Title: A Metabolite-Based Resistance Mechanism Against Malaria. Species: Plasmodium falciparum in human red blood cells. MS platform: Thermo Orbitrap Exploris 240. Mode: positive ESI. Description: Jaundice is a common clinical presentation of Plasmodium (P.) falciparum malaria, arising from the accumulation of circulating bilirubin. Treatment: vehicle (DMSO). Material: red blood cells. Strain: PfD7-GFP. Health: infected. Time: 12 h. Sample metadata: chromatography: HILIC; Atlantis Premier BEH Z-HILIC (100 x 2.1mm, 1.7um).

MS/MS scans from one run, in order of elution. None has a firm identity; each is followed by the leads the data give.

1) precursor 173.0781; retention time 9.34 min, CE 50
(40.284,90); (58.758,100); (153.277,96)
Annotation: Composition C6H14NaO4+; not identified further. Another ion of the same compound would help confirm this. Some main peaks are unassigned, so the spectrum may be mixed.

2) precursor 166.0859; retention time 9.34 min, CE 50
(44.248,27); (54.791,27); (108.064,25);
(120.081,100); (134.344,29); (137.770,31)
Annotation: Composition C9H12NO2+; not identified further. A better scan would help confirm this. Some main peaks are unassigned, so the spectrum may be mixed.

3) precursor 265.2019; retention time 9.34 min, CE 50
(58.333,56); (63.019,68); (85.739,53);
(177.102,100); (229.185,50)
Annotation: Ion formula probably C14H25N4O+. A better scan would help confirm this. Some main peaks are unassigned, so the spectrum may be mixed.

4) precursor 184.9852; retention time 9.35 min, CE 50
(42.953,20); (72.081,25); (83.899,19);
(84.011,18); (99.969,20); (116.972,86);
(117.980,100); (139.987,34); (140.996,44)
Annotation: Reads as inorganic or metal-containing ion. Confidence 0.80.

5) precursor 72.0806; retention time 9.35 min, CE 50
(41.346,7); (44.049,12) C2H6N+ (loss of C2H4); (55.054,31) C4H7+ (loss of NH3);
(65.440,6); (72.081,100) C4H10N+ precursor
Annotation: Likely formula C4H9N ([M+H]+, ion C4H10N+). Confidence 0.88.
Structure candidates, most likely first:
  Pyrrolidine, C1CCNC1 as [M+H]+ (0.22)
  1-aminobutan-2-ol, CCC(O)CN as [M+H-H2O]+ (0.03)
  other (0.75)

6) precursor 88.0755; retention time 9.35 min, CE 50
(42.803,9); (43.018,22) C2H3O+ (loss of C2H7N); (55.312,8);
(70.065,53) C4H8N+ (loss of H2O); (88.076,100) C4H10NO+ precursor
Annotation: Likely formula C4H9NO ([M+H]+, ion C4H10NO+). Confidence 0.88.
Structure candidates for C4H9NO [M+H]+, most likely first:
  Dimethylacetamide, CC(=O)N(C)C (0.24)
  3-aminobutan-2-one, CC(=O)C(C)N (0.07)
  pyrrolidin-3-ol, OC1CCNC1 (0.04)
  2-(1-Aziridinyl)ethanol, OCCN1CC1 (0.03)
  other (0.62)

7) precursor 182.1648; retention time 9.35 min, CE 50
(58.758,29); (70.065,36) C4H8N+; (125.236,37);
(133.184,36); (134.481,30); (139.123,100) C8H15N2+ (loss of C2H5N)
Annotation: Likely formula C10H19N3 ([M+H]+, ion C10H20N3+). A better scan would help confirm this. Confidence 0.82.

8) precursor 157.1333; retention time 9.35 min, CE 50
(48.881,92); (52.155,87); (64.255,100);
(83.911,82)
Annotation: Composition C8H17N2O+; not identified further. A better scan would help confirm this. Some main peaks are unassigned, so the spectrum may be mixed.

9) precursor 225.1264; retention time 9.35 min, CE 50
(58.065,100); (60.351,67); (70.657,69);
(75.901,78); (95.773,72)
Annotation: Composition C8H21N2O3S+; not identified further. A better scan would help confirm this. Some main peaks are unassigned, so the spectrum may be mixed.

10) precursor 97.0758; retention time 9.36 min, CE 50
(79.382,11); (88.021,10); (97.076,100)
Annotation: Composition C5H9N2+; not identified further. A better scan would help confirm this.

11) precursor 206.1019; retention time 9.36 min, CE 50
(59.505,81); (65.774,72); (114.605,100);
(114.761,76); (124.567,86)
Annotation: Composition C8H16NO5+; not identified further. A better scan would help confirm this. Some main peaks are unassigned, so the spectrum may be mixed.

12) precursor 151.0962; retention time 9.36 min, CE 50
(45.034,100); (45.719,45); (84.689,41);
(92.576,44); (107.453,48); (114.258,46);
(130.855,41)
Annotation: Composition C6H15O4+; not identified further. A better scan would help confirm this. Some main peaks are unassigned, so the spectrum may be mixed.

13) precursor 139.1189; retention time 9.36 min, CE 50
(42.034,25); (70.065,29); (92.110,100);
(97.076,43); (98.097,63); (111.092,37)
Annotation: Unassigned. The spectrum may be mixed.

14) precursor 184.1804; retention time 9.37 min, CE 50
(42.675,38); (45.462,39); (72.081,100) C4H10N+;
(108.393,36); (113.108,77) C6H13N2+ (loss of C4H9N)
Annotation: Composition C10H22N3+; not identified further. Confidence 1.00.

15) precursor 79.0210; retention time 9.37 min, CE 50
(40.776,6); (43.450,7); (48.875,6);
(61.011,7) C2H5S+ (loss of H2O); (63.998,24); (79.021,100) C2H7OS+ precursor
Annotation: C2H6OS, seen as [M+H]+; assigned to Dimethyl sulfoxide, C[S+](C)[O-]. Confidence 0.90.
Structure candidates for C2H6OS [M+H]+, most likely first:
  Dimethyl sulfoxide, C[S+](C)[O-] (0.90)
  other (0.10)

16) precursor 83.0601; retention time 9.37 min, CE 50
(42.034,100) C2H4N+ (loss of C2H3N); (44.165,3); (55.534,3);
(59.297,3); (83.060,23) C4H7N2+ precursor
Annotation: Composition C4H7N2+; not identified further. A better scan would help confirm this. Confidence 0.98.

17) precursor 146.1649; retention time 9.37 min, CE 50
(42.125,12); (48.187,13); (72.081,100) C4H10N+ (loss of C3H10N2);
(86.096,15) C5H12N+ (loss of C2H8N2); (92.694,13); (112.112,25)
Annotation: Likely formula C7H19N3 ([M+H]+, ion C7H20N3+). Class: Organonitrogen compounds. Confidence 0.87.
Structure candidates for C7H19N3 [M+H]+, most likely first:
  spermidine, NCCCCNCCCN (0.16)
  other (0.84)

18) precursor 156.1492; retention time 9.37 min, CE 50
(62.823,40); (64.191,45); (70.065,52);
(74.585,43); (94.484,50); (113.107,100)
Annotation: Composition C8H18N3+; not identified further. Some main peaks are unassigned, so the spectrum may be mixed.

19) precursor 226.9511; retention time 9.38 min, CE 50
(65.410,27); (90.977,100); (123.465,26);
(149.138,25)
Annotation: Reads as salt cluster ion (C3HO4F3Na3+). A better scan would help confirm this. Confidence 0.95.

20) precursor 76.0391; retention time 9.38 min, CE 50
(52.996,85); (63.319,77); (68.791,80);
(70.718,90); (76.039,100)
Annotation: Ion formula probably C2H6NO2+. A better scan would help confirm this. Some main peaks are unassigned, so the spectrum may be mixed.

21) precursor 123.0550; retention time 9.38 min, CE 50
(76.094,23); (80.049,22) C5H6N+ (loss of HNCO); (96.044,6) C5H6NO+ (loss of HCN);
(123.055,100) C6H7N2O+ precursor
Annotation: Likely formula C6H6N2O ([M+H]+, ion C6H7N2O+). Confidence 0.83.
Structure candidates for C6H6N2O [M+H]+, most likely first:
  Nicotinamide, NC(=O)c1cccnc1 (0.49)
  Isonicotinamide, NC(=O)c1ccncc1 (0.16)
  4H-pyrrolo[1,2-e][1,2,5]oxadiazine, C1=NOc2cccn2C1 (0.05)
  other (0.30)

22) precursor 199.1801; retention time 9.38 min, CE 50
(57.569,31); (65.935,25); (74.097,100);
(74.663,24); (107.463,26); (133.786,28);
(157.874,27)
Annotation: Likely formula C11H22N2O ([M+H]+, ion C11H23N2O+). Some main peaks are unassigned, so the spectrum may be mixed.
